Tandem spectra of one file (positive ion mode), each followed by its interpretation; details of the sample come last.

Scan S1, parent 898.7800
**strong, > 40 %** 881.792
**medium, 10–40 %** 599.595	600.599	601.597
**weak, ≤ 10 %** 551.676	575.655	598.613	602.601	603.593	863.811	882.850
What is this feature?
Tentative composition C57H102NO6+. The selected precursor is its M+2 isotope peak. It comes off at 69.4 min.

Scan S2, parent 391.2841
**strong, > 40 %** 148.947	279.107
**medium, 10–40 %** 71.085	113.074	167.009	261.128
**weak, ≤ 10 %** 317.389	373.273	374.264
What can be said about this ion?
Tentative composition C24H39O4+. Some main peaks are unassigned, so the spectrum may be mixed. It comes off at 71.9 min.

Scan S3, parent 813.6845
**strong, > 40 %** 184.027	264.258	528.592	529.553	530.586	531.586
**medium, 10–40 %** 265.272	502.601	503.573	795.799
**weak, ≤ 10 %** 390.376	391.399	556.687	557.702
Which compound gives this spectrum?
Composition C47H94N2O6P+; not identified further. This scan alone may not settle the call. It comes off at 69.0 min.

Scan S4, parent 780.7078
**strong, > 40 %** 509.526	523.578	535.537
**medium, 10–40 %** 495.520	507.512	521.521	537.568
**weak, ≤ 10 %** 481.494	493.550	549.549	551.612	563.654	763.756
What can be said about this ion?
Composition C48H94NO6+; not identified further. This scan alone may not settle the call. It comes off at 69.4 min.

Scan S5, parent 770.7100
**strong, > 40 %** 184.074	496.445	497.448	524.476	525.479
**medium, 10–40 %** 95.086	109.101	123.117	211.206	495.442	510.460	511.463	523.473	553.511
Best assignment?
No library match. Formula: undetermined. Small ions: 123.117 C9H15+, 109.101 C8H13+, 95.086 C7H11+. It comes off at 69.5 min.

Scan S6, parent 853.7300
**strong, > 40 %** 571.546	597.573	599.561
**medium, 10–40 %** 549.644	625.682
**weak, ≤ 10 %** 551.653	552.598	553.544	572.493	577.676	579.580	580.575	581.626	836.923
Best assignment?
Tentative composition C53H98NaO6+. It comes off at 70.5 min.
Peak assignments: 581.626: C39H81O2+ | 599.561: C37H75O5+

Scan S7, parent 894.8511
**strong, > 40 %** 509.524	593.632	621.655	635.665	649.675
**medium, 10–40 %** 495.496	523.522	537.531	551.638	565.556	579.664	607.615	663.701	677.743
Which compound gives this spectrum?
Tentative composition C56H112NO6+. It comes off at 72.7 min.

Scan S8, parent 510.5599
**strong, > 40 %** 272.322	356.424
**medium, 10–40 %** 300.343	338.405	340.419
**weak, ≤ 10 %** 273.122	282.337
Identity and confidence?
Composition C34H72NO+; not identified further. This scan alone may not settle the call. Some main peaks are unassigned, so the spectrum may be mixed. It comes off at 71.3 min.

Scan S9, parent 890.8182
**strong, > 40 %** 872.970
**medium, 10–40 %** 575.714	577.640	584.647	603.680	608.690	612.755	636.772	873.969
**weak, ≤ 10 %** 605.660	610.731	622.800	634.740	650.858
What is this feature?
Tentative composition C56H108NO6+. It comes off at 69.7 min.

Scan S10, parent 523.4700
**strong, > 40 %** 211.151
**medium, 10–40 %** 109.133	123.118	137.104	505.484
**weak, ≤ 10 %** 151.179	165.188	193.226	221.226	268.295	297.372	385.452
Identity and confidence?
Composition C33H63O4+; not identified further. This scan alone may not settle the call. It comes off at 70.6 min.

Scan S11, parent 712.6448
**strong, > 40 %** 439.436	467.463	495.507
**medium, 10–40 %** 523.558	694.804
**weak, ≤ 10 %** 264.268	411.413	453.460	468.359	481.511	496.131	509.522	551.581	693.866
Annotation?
Composition C43H86NO6+; not identified further. This scan alone may not settle the call. It comes off at 67.5 min.

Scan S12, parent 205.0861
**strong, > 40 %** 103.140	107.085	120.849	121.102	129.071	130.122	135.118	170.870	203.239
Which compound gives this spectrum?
Tentative composition C12H13O3+. It comes off at 68.4 min.

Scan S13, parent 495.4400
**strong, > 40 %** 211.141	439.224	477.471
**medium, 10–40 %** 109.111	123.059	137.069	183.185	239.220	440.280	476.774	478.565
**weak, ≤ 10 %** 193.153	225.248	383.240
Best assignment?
Composition C31H59O4+; not identified further. This scan alone may not settle the call. It comes off at 68.7 min.

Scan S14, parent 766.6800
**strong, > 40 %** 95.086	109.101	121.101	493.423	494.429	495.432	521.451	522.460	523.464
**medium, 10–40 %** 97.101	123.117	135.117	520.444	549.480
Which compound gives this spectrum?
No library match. Formula: undetermined. Small ions: 135.117 C10H15+, 123.117 C9H15+, 121.101 C9H13+, 109.101 C8H13+, 97.101 C7H13+, 95.086 C7H11+. It comes off at 68.0 min.

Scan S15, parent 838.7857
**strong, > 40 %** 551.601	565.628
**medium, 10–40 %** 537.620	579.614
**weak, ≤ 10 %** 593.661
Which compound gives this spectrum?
Composition C52H104NO6+; not identified further. Class: Glycerolipids. This scan alone may not settle the call. (p = 0.97). It comes off at 71.4 min.
Peak assignments: 565.628: C39H81O+ | 593.661: C41H85O+

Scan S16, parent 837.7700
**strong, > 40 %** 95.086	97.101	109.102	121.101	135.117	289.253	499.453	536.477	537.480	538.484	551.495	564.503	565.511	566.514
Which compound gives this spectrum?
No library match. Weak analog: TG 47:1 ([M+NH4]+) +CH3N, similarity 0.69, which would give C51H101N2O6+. Formula: undetermined. Small ions: 135.117 C10H15+, 121.101 C9H13+, 109.102 C8H13+, 97.101 C7H13+, 95.086 C7H11+. It comes off at 70.1 min.

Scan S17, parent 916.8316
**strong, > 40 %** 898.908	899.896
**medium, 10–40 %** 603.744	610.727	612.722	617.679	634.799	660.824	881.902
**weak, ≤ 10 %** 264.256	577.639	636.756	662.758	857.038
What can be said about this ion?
Tentative composition C58H110NO6+. It comes off at 69.9 min.

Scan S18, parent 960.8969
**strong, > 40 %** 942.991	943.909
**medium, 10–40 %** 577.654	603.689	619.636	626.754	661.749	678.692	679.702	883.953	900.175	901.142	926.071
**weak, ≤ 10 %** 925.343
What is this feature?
Tentative composition C61H118NO6+. It comes off at 71.2 min.

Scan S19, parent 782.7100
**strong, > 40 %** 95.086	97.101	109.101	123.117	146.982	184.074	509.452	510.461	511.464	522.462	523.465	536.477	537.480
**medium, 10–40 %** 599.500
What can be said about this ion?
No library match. Formula: undetermined. Small ions: 123.117 C9H15+, 109.101 C8H13+, 97.101 C7H13+, 95.086 C7H11+. It comes off at 69.0 min.

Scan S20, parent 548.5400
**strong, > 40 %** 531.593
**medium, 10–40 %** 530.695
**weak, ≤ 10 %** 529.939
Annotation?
Reads as inorganic or metal-containing ion. (p = 0.65). It comes off at 67.7 min.

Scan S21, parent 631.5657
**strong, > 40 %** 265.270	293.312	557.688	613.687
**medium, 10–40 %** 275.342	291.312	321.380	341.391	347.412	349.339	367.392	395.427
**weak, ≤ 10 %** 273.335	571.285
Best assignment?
Composition C41H75O4+; not identified further. This scan alone may not settle the call. It comes off at 72.8 min.

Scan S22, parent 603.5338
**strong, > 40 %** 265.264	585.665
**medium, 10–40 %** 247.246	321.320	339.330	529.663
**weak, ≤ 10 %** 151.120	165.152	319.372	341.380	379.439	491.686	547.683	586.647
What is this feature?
Composition C39H71O4+; not identified further. This scan alone may not settle the call. It comes off at 69.7 min.

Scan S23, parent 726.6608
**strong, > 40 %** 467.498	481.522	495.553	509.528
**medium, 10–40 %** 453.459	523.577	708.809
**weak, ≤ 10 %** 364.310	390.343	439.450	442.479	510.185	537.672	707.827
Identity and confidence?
Tentative composition C44H88NO6+. (p = 0.60). It comes off at 68.0 min.
Peak assignments: 495.553: C34H71O+ | 509.528: C34H69O2+

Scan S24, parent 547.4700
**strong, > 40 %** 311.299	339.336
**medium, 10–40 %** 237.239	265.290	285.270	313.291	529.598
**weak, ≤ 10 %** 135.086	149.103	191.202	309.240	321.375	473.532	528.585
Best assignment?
Composition C35H63O4+; not identified further. This scan alone may not settle the call. It comes off at 70.1 min.

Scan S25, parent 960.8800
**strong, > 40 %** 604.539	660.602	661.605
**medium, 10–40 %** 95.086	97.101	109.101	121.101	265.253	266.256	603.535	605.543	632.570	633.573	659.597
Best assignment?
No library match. Formula: undetermined. Small ions: 121.101 C9H13+, 109.101 C8H13+, 97.101 C7H13+, 95.086 C7H11+. It comes off at 72.3 min.

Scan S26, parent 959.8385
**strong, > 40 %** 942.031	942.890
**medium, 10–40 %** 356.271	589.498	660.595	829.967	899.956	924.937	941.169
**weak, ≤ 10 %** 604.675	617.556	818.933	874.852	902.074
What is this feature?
Tentative composition C59H111N2O7+. Another ion of the same compound would help confirm this. It comes off at 68.9 min.

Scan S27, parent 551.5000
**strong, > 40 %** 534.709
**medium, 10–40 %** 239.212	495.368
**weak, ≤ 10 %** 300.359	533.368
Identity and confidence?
Composition C35H67O4+; not identified further. This scan alone may not settle the call. It comes off at 72.1 min.

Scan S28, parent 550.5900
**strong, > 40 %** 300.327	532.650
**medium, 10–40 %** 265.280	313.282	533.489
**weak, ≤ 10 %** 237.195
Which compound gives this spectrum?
Composition C37H76NO+; not identified further. This scan alone may not settle the call. (p = 0.95). It comes off at 69.4 min.
Peak assignments: 300.327: C19H42NO+

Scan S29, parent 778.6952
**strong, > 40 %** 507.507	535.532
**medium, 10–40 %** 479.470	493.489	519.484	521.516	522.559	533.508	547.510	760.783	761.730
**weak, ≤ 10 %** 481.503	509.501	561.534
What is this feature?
Tentative composition C48H92NO6+. This scan alone may not settle the call. It comes off at 68.2 min.

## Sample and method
Species: Homo sapiens
Instrument: LTQ Orbitrap Velos
Preparation in this study: MPLEx chloroform/methanol extraction of cells; lipid (organic) phase dried and analysed by reversed-phase LC-MS/MS on LTQ Orbitrap Velos, positive mode, HSS T3 column.
Treatment: icMERS-CoV infection
Time: 48 h
Method: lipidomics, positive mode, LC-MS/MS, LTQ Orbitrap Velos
Extract: MPLEx chloroform/methanol, lipid phase
Material: primary human airway epithelial cells
Data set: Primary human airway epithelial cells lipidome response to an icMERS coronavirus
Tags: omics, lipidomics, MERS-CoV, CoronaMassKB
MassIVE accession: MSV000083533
